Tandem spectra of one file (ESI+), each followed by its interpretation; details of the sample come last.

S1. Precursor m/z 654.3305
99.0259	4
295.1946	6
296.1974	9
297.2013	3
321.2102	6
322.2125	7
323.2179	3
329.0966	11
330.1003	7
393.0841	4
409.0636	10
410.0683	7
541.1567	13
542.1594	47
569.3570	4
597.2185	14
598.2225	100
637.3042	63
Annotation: Ion formula probably C33H54NO8P2+. This spectrum alone may not be enough to confirm it. Some main peaks are unassigned, so the spectrum may be mixed. tR 9.5 min.

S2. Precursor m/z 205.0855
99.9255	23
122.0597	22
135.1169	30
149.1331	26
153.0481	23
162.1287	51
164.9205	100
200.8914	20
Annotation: Ion formula probably C12H13O3+. This scan alone may not settle the call. tR 9.7 min.

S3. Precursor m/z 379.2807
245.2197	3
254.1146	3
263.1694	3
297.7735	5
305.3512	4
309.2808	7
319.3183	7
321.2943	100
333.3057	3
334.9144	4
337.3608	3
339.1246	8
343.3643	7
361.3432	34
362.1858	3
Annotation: Ion formula probably C21H40NaO4+. This ion alone may not settle the call. Some main peaks are unassigned, so the spectrum may be mixed. tR 9.8 min.

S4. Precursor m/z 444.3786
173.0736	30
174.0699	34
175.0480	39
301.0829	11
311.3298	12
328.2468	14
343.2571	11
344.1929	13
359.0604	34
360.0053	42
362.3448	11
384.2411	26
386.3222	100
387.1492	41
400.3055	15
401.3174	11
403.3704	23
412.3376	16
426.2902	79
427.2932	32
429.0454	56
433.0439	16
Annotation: Likely siloxane background ion. This scan alone may not settle the call. Confidence 0.93. tR 9.9 min.

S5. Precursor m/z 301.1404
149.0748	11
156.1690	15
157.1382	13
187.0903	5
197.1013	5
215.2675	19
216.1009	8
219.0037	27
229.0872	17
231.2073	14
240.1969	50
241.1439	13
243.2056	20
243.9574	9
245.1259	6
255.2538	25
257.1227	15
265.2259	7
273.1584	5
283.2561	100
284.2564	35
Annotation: The ion is C16H22NaO4+. This ion alone may not settle the call. Some main peaks are unassigned, so the spectrum may be mixed. tR 10.0 min.

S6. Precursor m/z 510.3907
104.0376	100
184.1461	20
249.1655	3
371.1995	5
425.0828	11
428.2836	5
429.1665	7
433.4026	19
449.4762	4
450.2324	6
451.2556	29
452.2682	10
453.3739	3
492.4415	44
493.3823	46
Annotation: Tentatively the lipid LPC O-18:0 (C26H56NO6P, [M+H]+). This scan alone may not settle the call. Confidence 0.52. tR 10.0 min.

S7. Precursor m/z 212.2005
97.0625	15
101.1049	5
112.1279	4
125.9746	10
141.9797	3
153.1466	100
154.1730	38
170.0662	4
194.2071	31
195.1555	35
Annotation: Ion formula probably C13H26NO+. Some main peaks are unassigned, so the spectrum may be mixed. tR 10.1 min.

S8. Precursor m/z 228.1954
95.1143	3
109.0879	3
151.1431	4
175.1685	45	C10H23O2+ loss of C3H3N
193.1577	100	C13H21O+ loss of H2O + NH3
210.2226	15
211.2084	99
Annotation: The ion is C13H26NO2+. Class: Fatty Acyls. This scan alone may not settle the call. Confidence 0.98. tR 10.2 min.

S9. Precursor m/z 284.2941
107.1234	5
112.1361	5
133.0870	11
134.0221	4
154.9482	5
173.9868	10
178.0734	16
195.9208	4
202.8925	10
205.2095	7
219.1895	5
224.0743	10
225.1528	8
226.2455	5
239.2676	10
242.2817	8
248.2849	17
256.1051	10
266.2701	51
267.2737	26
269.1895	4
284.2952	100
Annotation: Ion formula probably C18H38NO+. Some main peaks are unassigned, so the spectrum may be mixed. tR 10.3 min.

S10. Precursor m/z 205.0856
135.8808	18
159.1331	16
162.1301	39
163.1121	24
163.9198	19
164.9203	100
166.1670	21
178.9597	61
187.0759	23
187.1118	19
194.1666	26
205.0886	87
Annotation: Ion formula probably C12H13O3+. This scan alone may not settle the call. tR 10.3 min.

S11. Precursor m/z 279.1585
95.0853	3
149.0232	100	C8H5O3+
262.1800	7
Annotation: [M+H]+ of C16H22O4; a weak lead is Dibutyl phthalate, CCCCOC(=O)c1ccccc1C(=O)OCCCC or something close to it. Class: Benzene and substituted derivatives. Confidence 0.51. tR 10.4 min.
Ranked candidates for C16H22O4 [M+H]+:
  Dibutyl phthalate, CCCCOC(=O)c1ccccc1C(=O)OCCCC 51%
  Diisobutyl phthalate, CC(C)COC(=O)c1ccccc1C(=O)OCC(C)C 7%
  MEHP, CCCCC(CC)COC(=O)c1ccccc1C(=O)O 5%
  none of these 37%

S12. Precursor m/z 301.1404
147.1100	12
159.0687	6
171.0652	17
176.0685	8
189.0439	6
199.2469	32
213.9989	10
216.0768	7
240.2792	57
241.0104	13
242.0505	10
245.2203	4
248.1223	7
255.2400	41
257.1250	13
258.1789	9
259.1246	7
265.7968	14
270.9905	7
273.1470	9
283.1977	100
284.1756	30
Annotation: The ion is C16H22NaO4+. This ion alone may not settle the call. Some main peaks are unassigned, so the spectrum may be mixed. tR 10.4 min.

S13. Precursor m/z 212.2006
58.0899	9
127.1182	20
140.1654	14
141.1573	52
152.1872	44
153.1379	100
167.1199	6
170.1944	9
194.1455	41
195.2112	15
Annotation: Ion formula probably C13H26NO+. Some main peaks are unassigned, so the spectrum may be mixed. tR 10.5 min.

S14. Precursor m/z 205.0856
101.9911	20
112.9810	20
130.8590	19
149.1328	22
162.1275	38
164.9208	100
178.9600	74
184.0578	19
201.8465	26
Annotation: Likely inorganic or metal-containing ion. This scan alone may not settle the call. Confidence 0.78. tR 10.7 min.

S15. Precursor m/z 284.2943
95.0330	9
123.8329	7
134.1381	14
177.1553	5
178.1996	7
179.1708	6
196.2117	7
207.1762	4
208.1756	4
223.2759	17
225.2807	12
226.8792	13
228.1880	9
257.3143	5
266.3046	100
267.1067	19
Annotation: Ion formula probably C18H38NO+. Some main peaks are unassigned, so the spectrum may be mixed. tR 10.9 min.

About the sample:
Acquired on: LTQ Velos ETD
Run type: pooled QC
Method: LC-MS/MS lipidomics positive mode
Study: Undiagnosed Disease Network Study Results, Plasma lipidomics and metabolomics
